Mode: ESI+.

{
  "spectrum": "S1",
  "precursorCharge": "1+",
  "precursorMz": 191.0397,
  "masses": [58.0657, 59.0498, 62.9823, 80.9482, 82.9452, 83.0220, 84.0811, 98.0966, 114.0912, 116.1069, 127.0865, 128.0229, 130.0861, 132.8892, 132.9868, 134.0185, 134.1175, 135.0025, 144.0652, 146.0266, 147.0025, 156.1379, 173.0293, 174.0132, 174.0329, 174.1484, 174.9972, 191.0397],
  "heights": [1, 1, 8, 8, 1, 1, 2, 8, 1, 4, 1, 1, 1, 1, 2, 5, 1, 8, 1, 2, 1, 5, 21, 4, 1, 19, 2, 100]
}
Neutral losses: NH3 to 174.0132, H2O to 173.0293. tR 0.3 min.

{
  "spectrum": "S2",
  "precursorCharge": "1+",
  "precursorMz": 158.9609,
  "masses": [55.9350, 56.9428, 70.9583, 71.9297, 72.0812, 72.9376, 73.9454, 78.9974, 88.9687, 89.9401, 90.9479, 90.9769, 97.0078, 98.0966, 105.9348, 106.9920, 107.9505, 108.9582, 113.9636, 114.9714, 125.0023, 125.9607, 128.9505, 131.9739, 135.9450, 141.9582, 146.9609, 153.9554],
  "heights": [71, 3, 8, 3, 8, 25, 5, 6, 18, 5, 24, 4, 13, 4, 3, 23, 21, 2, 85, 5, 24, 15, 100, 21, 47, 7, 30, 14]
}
Reads as inorganic or metal-containing ion. tR 0.1 min.

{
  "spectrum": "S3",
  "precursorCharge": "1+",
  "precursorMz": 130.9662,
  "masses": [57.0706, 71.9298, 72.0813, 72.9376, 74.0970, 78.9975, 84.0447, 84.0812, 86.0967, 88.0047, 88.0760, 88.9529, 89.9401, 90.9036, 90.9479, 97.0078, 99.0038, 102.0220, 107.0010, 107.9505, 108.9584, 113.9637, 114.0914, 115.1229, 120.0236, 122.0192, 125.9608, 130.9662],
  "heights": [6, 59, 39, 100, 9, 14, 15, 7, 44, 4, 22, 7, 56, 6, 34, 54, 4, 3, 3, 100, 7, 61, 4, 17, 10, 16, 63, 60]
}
Reads as iron adduct ion (FeC2H5NO2+). tR 0.1 min.

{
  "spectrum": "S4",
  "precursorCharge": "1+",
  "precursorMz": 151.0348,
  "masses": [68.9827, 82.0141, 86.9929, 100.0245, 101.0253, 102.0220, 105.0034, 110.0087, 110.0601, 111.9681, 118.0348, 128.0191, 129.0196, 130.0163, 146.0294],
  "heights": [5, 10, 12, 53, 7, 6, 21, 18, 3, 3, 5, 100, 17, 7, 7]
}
Reads as magnesium adduct ion (MgC5H7N2O2+). tR 0.1 min.

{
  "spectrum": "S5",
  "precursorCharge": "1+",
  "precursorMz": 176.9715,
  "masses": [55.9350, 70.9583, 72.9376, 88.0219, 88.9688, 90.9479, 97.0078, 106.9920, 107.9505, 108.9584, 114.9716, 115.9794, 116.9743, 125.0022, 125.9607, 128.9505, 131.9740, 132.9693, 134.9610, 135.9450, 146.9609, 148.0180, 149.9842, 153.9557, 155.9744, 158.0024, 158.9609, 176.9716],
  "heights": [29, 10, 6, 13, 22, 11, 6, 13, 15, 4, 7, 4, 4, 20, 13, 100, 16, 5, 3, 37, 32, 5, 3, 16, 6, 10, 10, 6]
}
Reads as inorganic or metal-containing ion. tR 0.1 min.

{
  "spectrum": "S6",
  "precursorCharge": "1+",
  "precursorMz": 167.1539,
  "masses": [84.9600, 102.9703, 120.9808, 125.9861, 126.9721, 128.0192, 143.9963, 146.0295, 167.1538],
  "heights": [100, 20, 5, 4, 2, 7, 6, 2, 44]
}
Best ion formula, uncertain: C10H19N2+. This spectrum alone may not be enough to confirm it. Much of the strong signal is not assigned to this ion. tR 0.1 min.

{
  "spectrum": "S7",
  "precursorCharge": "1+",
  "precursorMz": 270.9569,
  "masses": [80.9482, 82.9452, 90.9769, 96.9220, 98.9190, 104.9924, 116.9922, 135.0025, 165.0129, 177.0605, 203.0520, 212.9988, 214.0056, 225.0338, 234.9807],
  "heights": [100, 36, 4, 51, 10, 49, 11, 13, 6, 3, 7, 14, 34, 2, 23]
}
Reads as inorganic or metal-containing ion. A better scan would help confirm this. tR 0.2 min.

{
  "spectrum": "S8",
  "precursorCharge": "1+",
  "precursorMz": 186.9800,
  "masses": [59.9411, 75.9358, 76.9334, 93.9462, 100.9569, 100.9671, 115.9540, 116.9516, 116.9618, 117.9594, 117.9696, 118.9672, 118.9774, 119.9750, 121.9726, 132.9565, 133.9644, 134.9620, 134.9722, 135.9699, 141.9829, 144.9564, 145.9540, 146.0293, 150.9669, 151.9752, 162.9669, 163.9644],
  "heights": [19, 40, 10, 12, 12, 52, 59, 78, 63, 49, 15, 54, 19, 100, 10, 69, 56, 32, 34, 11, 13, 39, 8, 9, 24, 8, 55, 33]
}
Reads as inorganic or metal-containing ion. tR 0.2 min.

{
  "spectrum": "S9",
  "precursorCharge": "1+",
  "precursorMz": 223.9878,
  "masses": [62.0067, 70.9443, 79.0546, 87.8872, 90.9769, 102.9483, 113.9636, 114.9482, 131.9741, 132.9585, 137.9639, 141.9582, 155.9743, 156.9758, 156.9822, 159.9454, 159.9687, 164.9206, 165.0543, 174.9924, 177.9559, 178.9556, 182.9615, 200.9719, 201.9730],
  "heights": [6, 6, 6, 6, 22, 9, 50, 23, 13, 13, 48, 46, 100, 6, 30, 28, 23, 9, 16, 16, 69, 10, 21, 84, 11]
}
Reads as inorganic or metal-containing ion. tR 0.1 min.

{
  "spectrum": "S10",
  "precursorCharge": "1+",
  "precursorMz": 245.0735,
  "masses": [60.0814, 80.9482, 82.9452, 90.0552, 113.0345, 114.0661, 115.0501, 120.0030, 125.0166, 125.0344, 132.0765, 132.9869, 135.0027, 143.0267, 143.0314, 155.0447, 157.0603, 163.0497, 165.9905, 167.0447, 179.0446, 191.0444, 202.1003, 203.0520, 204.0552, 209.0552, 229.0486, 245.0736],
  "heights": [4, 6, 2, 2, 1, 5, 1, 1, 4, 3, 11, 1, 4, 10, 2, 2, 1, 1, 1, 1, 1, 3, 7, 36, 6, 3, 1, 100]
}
Best ion formula, uncertain: C7H14N2NaO6+. tR 0.3 min.

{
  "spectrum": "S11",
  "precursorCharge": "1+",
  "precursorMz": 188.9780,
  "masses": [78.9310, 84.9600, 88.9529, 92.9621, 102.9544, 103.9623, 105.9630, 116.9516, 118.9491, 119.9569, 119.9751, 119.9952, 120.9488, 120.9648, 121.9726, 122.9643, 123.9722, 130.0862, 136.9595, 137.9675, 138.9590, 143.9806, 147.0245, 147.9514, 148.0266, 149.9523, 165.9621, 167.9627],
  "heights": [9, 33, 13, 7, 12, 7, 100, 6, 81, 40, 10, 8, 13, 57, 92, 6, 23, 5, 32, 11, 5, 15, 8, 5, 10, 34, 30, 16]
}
Reads as inorganic or metal-containing ion. tR 0.2 min.

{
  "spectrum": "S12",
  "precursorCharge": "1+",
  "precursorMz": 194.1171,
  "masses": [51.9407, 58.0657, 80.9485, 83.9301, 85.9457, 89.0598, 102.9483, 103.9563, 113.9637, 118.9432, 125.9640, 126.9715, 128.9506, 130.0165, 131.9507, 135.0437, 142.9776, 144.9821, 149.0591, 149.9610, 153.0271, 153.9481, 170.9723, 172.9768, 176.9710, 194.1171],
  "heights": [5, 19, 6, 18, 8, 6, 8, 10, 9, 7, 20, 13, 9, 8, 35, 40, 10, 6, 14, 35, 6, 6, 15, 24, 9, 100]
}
Best ion formula, uncertain: C11H16NO2+. A better scan would help confirm this. Much of the strong signal is not assigned to this ion. tR 0.1 min.

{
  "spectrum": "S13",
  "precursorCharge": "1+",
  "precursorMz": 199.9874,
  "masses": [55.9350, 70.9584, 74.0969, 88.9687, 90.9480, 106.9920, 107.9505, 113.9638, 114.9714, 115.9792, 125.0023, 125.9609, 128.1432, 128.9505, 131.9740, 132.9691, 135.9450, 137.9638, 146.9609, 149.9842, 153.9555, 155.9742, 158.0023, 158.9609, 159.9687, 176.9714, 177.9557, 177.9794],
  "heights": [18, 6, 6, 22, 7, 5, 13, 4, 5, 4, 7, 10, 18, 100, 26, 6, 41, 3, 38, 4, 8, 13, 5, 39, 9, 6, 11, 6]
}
Reads as inorganic or metal-containing ion. tR 0.1 min.

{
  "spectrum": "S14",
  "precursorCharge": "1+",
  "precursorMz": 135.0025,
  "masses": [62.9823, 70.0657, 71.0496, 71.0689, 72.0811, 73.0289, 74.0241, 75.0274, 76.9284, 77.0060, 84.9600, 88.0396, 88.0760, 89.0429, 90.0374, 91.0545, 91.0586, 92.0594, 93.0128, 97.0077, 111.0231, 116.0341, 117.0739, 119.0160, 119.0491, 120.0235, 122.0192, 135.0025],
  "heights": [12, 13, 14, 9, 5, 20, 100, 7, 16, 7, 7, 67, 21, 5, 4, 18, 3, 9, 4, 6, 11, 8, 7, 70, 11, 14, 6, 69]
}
No annotation. tR 0.3 min.

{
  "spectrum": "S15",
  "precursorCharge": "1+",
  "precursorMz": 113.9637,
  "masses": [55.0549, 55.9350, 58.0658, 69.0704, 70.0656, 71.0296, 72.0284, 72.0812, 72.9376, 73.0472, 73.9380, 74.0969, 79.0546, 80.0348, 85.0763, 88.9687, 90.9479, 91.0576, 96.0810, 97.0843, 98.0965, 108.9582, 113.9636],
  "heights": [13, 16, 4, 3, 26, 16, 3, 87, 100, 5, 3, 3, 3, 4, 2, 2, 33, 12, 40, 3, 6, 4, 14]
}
Reads as iron adduct ion (FeC2H4NO+). A better scan would help confirm this. tR 0.1 min.

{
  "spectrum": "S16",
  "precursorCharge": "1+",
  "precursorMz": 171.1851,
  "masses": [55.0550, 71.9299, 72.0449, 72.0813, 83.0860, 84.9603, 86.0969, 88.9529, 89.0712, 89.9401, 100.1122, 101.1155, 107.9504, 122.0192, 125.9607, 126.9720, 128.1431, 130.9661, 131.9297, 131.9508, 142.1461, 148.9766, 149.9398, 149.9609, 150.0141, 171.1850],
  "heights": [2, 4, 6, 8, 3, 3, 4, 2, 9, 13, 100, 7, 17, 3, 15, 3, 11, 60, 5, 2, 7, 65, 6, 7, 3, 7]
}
The ion is C10H23N2+. A better scan would help confirm this. Much of the strong signal is not assigned to this ion. tR 0.1 min.

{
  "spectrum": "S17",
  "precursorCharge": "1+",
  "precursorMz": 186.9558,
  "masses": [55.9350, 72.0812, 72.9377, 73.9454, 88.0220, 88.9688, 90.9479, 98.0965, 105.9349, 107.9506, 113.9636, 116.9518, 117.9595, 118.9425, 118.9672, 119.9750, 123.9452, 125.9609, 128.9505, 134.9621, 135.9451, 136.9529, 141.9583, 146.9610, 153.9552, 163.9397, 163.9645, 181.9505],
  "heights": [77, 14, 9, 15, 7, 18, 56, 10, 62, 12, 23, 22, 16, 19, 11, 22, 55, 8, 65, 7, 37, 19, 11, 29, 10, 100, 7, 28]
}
Reads as inorganic or metal-containing ion. tR 0.1 min.

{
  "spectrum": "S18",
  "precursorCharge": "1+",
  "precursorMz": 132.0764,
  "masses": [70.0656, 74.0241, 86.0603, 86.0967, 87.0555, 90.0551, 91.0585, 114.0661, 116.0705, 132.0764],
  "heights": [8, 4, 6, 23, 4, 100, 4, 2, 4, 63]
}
[M+H]+ of C4H9N3O2, probably Creatine, CN(CC(=O)O)C(=N)N. Likely class: Carboxylic acids and derivatives. tR 0.3 min.
Ranked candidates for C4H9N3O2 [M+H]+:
Creatine, CN(CC(=O)O)C(=N)N: 0.89
something else: 0.11
Fragment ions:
132.0764 C4H10N3O2+ (precursor)
90.0551 C3H8NO2+
87.0555 C3H7N2O+

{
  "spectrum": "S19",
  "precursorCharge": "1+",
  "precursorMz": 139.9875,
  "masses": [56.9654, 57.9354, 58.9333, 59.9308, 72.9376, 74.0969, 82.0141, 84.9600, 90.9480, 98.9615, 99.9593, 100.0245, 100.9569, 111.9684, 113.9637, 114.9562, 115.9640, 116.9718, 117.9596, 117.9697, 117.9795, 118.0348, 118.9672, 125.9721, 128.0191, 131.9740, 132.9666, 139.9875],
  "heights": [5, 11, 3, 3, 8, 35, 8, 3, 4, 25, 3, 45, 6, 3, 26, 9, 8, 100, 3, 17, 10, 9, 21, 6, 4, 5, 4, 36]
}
Reads as inorganic or metal-containing ion. A better scan would help confirm this. tR 0.2 min.

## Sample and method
Organism: Homo sapiens
Acquired on: Q Exactive
This injection: material: blood plasma
Project: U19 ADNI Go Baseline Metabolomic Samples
Tags: plasma
